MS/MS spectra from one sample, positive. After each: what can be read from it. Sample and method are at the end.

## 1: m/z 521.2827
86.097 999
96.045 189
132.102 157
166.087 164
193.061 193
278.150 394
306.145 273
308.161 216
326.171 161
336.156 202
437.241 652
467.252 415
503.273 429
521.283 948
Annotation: Losses from the precursor: H2O to 503.273, 3 H2O to 467.252. Low-mass fragments fit 166.087 C9H12NO2+, 132.102 C6H14NO2+, 96.045 C5H6NO+, 86.097 C5H12N+. Tentative formulas, best first: C25H42N2NaO8+ (score 0.10, explains 96%). RT = 159 s

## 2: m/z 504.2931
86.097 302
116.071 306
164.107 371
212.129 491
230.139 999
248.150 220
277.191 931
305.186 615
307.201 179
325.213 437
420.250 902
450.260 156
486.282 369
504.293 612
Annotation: Ion formula probably C23H42N3O9+. RT = 157 s.
Annotated peaks: m/z 86.097 C5H12N+ | m/z 116.071 C5H10NO2+ | m/z 164.107 C10H14NO+ | m/z 212.129 C11H18NO3+ | m/z 230.139 C11H20NO4+ | m/z 248.150 C11H22NO5+ | m/z 277.191 C16H25N2O2+ | m/z 307.201 C17H27N2O3+ loss of C6H15NO6 | m/z 325.213 C17H29N2O4+ loss of C6H13NO5 | m/z 420.250 C22H34N3O5+ loss of CH8O4 | m/z 450.260 C23H36N3O6+ loss of 3 H2O | m/z 486.282 C23H40N3O8+ loss of H2O | m/z 504.293 precursor

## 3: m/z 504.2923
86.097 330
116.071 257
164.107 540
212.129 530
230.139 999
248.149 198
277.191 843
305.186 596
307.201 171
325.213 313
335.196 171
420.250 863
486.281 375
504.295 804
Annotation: Ion formula probably C23H42N3O9+. RT = 145 s.
Annotated peaks: m/z 86.097 C5H12N+ | m/z 116.071 C5H10NO2+ | m/z 164.107 C10H14NO+ | m/z 212.129 C11H18NO3+ | m/z 230.139 C11H20NO4+ | m/z 248.149 C11H22NO5+ | m/z 277.191 C16H25N2O2+ | m/z 307.201 C17H27N2O3+ loss of C6H15NO6 | m/z 325.213 C17H29N2O4+ loss of C6H13NO5 | m/z 420.250 C22H34N3O5+ loss of CH8O4 | m/z 486.281 C23H40N3O8+ loss of H2O | m/z 504.295 precursor

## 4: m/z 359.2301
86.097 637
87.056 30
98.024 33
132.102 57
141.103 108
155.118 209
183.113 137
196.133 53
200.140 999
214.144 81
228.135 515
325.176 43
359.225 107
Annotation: Tentatively Asn-Leu-Ile, CCC(C)C(NC(=O)C(CC(C)C)NC(=O)C(N)CC(N)=O)C(=O)O or a related isomer (C16H30N4O5, [M+H]+). RT = 164 s.
Annotated peaks: m/z 86.097 C5H12N+ | m/z 132.102 C6H14NO2+ | m/z 141.103 C7H13N2O+ | m/z 155.118 C8H15N2O+ | m/z 183.113 C9H15N2O2+ loss of C7H16N2O3 | m/z 196.133 C11H18NO2+ loss of C5H13N3O3 | m/z 200.140 C9H18N3O2+ loss of C7H13NO3 | m/z 214.144 C11H20NO3+ loss of C5H11N3O2 | m/z 228.135 C10H18N3O3+ loss of C6H13NO2

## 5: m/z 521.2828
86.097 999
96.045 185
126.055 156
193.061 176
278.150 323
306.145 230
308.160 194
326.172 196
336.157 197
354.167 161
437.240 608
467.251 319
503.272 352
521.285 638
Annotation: Losses from the precursor: H2O to 503.272, 3 H2O to 467.251. Low-mass fragments fit 126.055 C6H8NO2+, 96.045 C5H6NO+, 86.097 C5H12N+. Tentative formulas, best first: C25H42N2NaO8+ (score 0.12, explains 96%). RT = 155 s

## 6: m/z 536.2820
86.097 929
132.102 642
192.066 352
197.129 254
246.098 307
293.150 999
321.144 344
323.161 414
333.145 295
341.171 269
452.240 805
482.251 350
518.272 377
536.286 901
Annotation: Losses from the precursor: H2O to 518.272, 3 H2O to 482.251. Low-mass fragments fit 132.102 C6H14NO2+, 86.097 C5H12N+. RT = 154 s

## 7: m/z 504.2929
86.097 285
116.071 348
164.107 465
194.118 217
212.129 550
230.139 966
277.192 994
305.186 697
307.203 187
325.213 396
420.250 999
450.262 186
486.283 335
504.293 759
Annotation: Ion formula probably C23H42N3O9+. RT = 161 s.
Annotated peaks: m/z 86.097 C5H12N+ | m/z 116.071 C5H10NO2+ | m/z 164.107 C10H14NO+ | m/z 194.118 C11H16NO2+ | m/z 212.129 C11H18NO3+ | m/z 230.139 C11H20NO4+ | m/z 277.192 C16H25N2O2+ | m/z 307.203 C17H27N2O3+ loss of C6H15NO6 | m/z 325.213 C17H29N2O4+ loss of C6H13NO5 | m/z 420.250 C22H34N3O5+ loss of CH8O4 | m/z 450.262 C23H36N3O6+ loss of 3 H2O | m/z 486.283 C23H40N3O8+ loss of H2O | m/z 504.293 precursor

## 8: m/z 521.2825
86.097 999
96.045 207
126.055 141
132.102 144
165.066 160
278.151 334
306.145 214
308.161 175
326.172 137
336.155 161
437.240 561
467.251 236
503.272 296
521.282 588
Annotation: Losses from the precursor: H2O to 503.272, 3 H2O to 467.251. Low-mass fragments fit 132.102 C6H14NO2+, 126.055 C6H8NO2+, 96.045 C5H6NO+, 86.097 C5H12N+. RT = 164 s

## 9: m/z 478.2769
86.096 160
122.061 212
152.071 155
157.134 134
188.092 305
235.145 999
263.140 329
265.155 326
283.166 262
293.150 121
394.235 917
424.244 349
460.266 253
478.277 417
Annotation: Ion formula probably C21H40N3O9+. Another ion of the same compound would help confirm this. RT = 162 s.
Annotated peaks: m/z 86.096 C5H12N+ | m/z 122.061 C7H8NO+ | m/z 152.071 C8H10NO2+ | m/z 157.134 C8H17N2O+ | m/z 188.092 C8H14NO4+ | m/z 235.145 C13H19N2O2+ | m/z 283.166 C14H23N2O4+ loss of C7H17NO5 | m/z 394.235 C20H32N3O5+ loss of CH8O4 | m/z 424.244 C21H34N3O6+ loss of 3 H2O | m/z 460.266 C21H38N3O8+ loss of H2O | m/z 478.277 precursor

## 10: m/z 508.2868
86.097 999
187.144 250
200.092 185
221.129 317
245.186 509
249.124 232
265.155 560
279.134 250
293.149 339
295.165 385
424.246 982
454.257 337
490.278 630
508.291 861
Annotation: Tentative formulas, best first: C22H42N3O10+ (score 0.72, explains 86%). Top candidate: [M+H]+ of C22H41N3O10. If C22H42N3O10+: fragments: 490.278 C22H40N3O9+, 454.257 C22H36N3O7+, 424.246 C21H34N3O6+, 279.134 C14H19N2O4+, 265.155 C14H21N2O3+, 249.124 C13H17N2O3+, 245.186 C12H25N2O3+, 221.129 C12H17N2O2+, 200.092 C9H14NO4+, 187.144 C9H19N2O2+, 86.097 C5H12N+. RT = 160 s

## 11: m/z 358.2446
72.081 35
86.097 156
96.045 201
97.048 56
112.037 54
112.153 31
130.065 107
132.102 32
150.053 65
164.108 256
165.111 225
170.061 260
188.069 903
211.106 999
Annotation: Composition C15H36NO8+; not identified further. Likely class: Organooxygen compounds. A better scan would help confirm this. RT = 156 s.
Annotated peaks: m/z 164.108 C10H14NO+ loss of C5H22O7

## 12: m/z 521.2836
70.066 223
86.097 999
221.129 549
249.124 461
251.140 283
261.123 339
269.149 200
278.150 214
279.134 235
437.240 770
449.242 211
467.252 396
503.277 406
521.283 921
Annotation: Losses from the precursor: 3 H2O to 467.252. Tentative formulas, best first: C25H42N2NaO8+ (score 0.75, explains 90%). Top candidate: [M+Na]+ of C25H42N2O8. If C25H42N2NaO8+: main product ions: 279.134 C14H19N2O4+, 261.123 C14H17N2O3+, 251.140 C13H19N2O3+, 249.124 C13H17N2O3+, 221.129 C12H17N2O2+, 86.097 C5H12N+, 70.066 C4H8N+. RT = 148 s

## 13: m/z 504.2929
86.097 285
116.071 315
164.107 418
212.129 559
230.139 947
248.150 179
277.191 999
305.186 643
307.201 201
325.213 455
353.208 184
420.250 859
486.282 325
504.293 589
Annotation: Ion formula probably C23H42N3O9+. RT = 154 s.
Annotated peaks: m/z 86.097 C5H12N+ | m/z 116.071 C5H10NO2+ | m/z 164.107 C10H14NO+ | m/z 212.129 C11H18NO3+ | m/z 230.139 C11H20NO4+ | m/z 248.150 C11H22NO5+ | m/z 277.191 C16H25N2O2+ | m/z 307.201 C17H27N2O3+ loss of C6H15NO6 | m/z 325.213 C17H29N2O4+ loss of C6H13NO5 | m/z 353.208 C18H29N2O5+ loss of C5H13NO4 | m/z 420.250 C22H34N3O5+ loss of CH8O4 | m/z 486.282 C23H40N3O8+ loss of H2O | m/z 504.293 precursor

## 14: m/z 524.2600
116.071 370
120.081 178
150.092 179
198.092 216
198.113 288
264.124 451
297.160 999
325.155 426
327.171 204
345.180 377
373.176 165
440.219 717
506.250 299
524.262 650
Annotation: Ion C25H38N3O9+, likely [M+H]+ of C25H37N3O9; structure open. RT = 148 s.
Annotated peaks: m/z 116.071 C5H10NO2+ | m/z 120.081 C8H10N+ | m/z 150.092 C9H12NO+ | m/z 198.092 C13H12NO+ | m/z 198.113 C10H16NO3+ | m/z 264.124 C14H18NO4+ | m/z 297.160 C18H21N2O2+ | m/z 327.171 C19H23N2O3+ loss of C6H15NO6 | m/z 345.180 C19H25N2O4+ loss of C6H13NO5 | m/z 373.176 C20H25N2O5+ loss of C5H13NO4 | m/z 440.219 C24H30N3O5+ loss of CH8O4 | m/z 506.250 C25H36N3O8+ loss of H2O | m/z 524.262 precursor
Structure candidates for C25H37N3O9 [M+H]+, most likely first: CC(C)C(NC(=O)C(Cc1ccccc1)NCC(=O)C(O)C(O)C(O)CO)C(=O)N1CCCC1C(=O)O (in silico) (0.15) | other (0.85)

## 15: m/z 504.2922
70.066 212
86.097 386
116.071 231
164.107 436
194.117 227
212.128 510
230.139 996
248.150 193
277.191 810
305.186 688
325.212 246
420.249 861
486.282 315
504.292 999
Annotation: Ion formula probably C23H42N3O9+. RT = 149 s.
Annotated peaks: m/z 70.066 C4H8N+ | m/z 86.097 C5H12N+ | m/z 116.071 C5H10NO2+ | m/z 164.107 C10H14NO+ | m/z 194.117 C11H16NO2+ | m/z 212.128 C11H18NO3+ | m/z 230.139 C11H20NO4+ | m/z 248.150 C11H22NO5+ | m/z 277.191 C16H25N2O2+ | m/z 325.212 C17H29N2O4+ loss of C6H13NO5 | m/z 420.249 C22H34N3O5+ loss of CH8O4 | m/z 486.282 C23H40N3O8+ loss of H2O | m/z 504.292 precursor

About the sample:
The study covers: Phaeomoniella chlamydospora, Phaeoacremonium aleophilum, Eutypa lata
Instrument: Q Exactive
Sample metadata: material: fungal culture extract
Project: Fungal Siderophores
Accession: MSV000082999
